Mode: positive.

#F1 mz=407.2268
128.9528 Th / 69, 129.1062 Th / 54, 136.9724 Th / 999 [C3H5O2S2+], 164.9671 Th / 131 [C4H5O3S2+], 167.9519 Th / 56
182.9770 Th / 119 [C4H7O4S2+], 330.7550 Th / 48, 371.4124 Th / 57, 375.3301 Th / 90, 389.3369 Th / 103
Ion C20H39O4S2+, likely [M+H]+ of C20H38O4S2; structure open. This scan alone may not settle the call. It comes off at 675 s.
Ranked candidates for C20H38O4S2 [M+H]+: CCCCC(CC)COC(=O)CSSCC(=O)OCC(CC)CCCC 0.14; CCCCCCCCCCCCCCCCOC(=O)CSSCC(=O)O (in silico) 0.04; CC(C)CCCCCOC(=O)CSSCC(=O)OCCCCCC(C)C 0.03; octyl 2-[(2-octoxy-2-oxoethyl)disulfanyl]acetate, CCCCCCCCOC(=O)CSSCC(=O)OCCCCCCCC 0.03; none of these 0.76

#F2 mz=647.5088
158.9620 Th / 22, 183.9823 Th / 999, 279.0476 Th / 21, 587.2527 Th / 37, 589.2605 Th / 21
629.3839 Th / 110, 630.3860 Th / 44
Ion formula probably C35H72N2O6P+. This scan alone may not settle the call. Much of the strong signal is not assigned to this ion. It comes off at 809 s.

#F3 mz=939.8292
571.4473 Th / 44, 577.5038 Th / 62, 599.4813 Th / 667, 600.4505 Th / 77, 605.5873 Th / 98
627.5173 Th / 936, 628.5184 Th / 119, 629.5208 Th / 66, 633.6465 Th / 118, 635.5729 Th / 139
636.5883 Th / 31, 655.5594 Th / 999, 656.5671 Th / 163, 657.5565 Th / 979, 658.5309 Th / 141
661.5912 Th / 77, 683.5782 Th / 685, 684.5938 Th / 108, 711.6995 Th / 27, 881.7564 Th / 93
Composition C59H112NaO6+; not identified further. Another ion of the same compound would help confirm this. It comes off at 1754 s.

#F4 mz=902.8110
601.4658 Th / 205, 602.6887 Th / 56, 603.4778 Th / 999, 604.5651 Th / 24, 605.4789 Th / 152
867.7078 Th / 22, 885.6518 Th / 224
Ion formula probably C57H108NO6+. This scan alone may not settle the call. Much of the strong signal is not assigned to this ion. It comes off at 1764 s.

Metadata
Source: Homo sapiens
MS platform: LTQ Velos ETD
This injection: method: LC-MS/MS lipidomics positive mode; material: blood plasma; clinical group: undiagnosed disease network participant (proband or relative)
Dataset: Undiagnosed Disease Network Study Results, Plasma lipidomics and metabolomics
